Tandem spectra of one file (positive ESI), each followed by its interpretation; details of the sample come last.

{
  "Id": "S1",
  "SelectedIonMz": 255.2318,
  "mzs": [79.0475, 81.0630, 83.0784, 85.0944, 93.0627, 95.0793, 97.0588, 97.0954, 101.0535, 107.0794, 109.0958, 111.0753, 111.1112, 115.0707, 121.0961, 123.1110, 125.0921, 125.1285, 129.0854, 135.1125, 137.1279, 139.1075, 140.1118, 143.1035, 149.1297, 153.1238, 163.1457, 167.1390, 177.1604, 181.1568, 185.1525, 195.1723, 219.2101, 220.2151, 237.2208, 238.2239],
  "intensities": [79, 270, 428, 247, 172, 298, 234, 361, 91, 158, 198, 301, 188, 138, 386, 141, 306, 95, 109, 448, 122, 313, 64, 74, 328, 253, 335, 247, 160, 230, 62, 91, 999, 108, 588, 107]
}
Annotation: Ion formula C16H31O2+; adduct and structure open. Much of the strong signal is not assigned to this ion. RT 276 s.

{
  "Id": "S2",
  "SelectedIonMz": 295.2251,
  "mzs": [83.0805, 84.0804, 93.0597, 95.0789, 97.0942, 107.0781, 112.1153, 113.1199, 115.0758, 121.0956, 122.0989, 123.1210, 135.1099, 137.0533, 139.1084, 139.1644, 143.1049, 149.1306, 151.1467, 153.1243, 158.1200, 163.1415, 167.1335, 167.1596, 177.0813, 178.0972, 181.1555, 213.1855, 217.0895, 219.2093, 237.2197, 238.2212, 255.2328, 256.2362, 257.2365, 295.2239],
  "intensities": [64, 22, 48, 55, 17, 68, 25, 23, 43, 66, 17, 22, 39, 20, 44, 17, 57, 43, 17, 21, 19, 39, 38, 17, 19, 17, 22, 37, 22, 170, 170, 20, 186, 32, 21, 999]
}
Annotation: By mass alone: 115.0758 C6H11O2+, 84.0804 C5H10N+. RT 277 s.

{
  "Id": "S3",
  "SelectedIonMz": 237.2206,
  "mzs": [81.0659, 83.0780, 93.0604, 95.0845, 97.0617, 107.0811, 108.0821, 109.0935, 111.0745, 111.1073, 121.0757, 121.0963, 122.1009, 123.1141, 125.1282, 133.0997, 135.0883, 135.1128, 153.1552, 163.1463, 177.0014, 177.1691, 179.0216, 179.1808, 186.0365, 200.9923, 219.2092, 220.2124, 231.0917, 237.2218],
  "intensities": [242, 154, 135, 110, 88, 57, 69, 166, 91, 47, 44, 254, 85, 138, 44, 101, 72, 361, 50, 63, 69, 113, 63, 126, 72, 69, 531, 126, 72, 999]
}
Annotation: C16H29O+; most likely C16H28O as [M+H]+. No structure assigned. Much of the strong signal is not assigned to this ion. RT 277 s.

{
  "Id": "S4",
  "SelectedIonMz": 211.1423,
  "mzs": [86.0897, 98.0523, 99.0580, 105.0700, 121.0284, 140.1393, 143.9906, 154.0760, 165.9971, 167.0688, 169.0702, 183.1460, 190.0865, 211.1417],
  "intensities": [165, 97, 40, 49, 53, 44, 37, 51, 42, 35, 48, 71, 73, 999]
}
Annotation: Ion formula C11H19N2O2+; adduct and structure open. This scan alone may not settle the call. RT 282 s.

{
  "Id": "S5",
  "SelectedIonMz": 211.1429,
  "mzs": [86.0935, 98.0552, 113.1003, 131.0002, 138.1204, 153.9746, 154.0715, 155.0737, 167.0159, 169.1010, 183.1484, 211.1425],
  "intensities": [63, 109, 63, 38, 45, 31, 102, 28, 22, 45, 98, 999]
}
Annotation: Best ion formula, uncertain: C11H19N2O2+. RT 283 s.

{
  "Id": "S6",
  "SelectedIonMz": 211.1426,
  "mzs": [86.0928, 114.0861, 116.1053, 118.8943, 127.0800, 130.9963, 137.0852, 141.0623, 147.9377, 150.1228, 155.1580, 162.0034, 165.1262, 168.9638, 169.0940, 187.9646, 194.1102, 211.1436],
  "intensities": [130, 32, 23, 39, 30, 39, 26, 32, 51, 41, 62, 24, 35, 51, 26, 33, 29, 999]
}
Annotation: Ion formula C11H19N2O2+; adduct and structure open. This scan alone may not settle the call. RT 286 s.

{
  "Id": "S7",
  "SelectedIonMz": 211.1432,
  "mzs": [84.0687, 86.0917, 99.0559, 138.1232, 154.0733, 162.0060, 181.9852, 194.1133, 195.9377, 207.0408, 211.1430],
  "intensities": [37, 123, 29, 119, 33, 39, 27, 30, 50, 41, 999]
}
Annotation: Best ion formula, uncertain: C11H19N2O2+. RT 287 s.

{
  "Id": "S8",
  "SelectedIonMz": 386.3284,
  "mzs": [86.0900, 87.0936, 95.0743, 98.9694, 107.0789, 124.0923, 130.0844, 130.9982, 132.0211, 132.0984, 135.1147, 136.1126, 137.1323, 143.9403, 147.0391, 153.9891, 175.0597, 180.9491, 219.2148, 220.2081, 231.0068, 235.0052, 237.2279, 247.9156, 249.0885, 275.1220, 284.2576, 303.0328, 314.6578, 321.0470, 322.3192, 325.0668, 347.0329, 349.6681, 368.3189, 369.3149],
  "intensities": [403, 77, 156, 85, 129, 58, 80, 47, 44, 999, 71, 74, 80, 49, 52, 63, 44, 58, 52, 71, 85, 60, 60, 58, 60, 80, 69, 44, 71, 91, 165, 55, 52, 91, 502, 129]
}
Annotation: Best ion formula, uncertain: C22H44NO4+. This scan alone may not settle the call. Much of the strong signal is not assigned to this ion. RT 288 s.

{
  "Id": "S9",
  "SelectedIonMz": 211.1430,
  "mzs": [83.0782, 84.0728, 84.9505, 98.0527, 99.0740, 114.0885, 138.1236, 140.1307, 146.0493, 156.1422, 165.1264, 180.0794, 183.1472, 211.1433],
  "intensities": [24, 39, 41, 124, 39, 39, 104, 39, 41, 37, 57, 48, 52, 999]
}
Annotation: Best ion formula, uncertain: C11H19N2O2+. RT 288 s.

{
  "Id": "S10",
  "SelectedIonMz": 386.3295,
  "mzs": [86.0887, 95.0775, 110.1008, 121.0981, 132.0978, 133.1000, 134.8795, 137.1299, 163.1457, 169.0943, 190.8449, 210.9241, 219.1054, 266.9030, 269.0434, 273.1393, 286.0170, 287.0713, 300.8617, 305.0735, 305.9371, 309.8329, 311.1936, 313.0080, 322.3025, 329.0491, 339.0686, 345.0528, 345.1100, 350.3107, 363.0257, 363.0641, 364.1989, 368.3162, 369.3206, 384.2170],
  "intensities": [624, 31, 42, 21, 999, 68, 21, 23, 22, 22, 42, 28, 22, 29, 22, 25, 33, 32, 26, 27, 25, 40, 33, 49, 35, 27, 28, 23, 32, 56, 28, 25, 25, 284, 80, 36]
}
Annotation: Best ion formula, uncertain: C22H44NO4+. This scan alone may not settle the call. Much of the strong signal is not assigned to this ion. RT 288 s.

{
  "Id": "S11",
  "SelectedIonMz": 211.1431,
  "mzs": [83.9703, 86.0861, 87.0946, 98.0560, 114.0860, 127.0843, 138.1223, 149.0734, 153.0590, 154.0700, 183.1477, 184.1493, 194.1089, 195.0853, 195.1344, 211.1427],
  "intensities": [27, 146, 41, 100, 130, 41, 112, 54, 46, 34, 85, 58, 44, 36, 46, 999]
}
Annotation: Ion formula C11H19N2O2+; adduct and structure open. RT 289 s.

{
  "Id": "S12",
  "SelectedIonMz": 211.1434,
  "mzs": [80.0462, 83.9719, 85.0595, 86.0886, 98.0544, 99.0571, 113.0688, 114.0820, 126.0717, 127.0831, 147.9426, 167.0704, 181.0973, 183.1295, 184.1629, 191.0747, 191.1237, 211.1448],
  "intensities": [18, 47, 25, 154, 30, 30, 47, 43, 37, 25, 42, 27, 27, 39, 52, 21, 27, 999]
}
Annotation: Ion formula C11H19N2O2+; adduct and structure open. This scan alone may not settle the call. RT 291 s.

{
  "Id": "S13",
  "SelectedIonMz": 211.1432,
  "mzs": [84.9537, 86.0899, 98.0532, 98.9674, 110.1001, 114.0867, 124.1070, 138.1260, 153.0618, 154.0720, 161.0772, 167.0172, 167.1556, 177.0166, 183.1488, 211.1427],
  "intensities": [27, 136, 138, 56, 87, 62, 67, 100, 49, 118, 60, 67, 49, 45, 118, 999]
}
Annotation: Best ion formula, uncertain: C11H19N2O2+. RT 294 s.

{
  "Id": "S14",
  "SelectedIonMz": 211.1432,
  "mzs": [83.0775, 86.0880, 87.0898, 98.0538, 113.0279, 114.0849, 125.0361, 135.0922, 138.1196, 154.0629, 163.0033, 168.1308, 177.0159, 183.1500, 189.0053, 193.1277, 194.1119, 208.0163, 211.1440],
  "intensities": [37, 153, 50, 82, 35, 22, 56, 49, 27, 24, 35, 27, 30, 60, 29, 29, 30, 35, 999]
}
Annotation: Best ion formula, uncertain: C11H19N2O2+. This scan alone may not settle the call. RT 294 s.

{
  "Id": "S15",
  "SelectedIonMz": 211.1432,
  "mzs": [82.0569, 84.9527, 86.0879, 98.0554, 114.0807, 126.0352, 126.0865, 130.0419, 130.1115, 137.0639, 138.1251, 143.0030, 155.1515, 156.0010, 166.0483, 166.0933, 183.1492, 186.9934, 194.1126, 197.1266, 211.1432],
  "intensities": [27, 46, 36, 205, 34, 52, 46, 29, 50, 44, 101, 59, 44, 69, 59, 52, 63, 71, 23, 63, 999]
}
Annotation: Best ion formula, uncertain: C11H19N2O2+. RT 295 s.

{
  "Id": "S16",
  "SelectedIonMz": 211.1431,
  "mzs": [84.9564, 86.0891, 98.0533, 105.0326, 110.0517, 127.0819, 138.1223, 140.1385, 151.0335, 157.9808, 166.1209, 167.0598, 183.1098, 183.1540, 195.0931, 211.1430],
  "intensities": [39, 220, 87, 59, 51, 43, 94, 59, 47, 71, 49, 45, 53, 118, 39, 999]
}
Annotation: Ion formula C11H19N2O2+; adduct and structure open. This scan alone may not settle the call. RT 295 s.

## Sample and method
Study organism: Homo sapiens
Mass spectrometer: maXis
Medium: tryptic soy broth
Method: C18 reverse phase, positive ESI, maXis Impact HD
Strain: Pseudomonas sp. HPB0071
Setting: aerobic
Extract: SPE, 100% methanol elution
Material: culture supernatant
Data set: HMP cultures full set
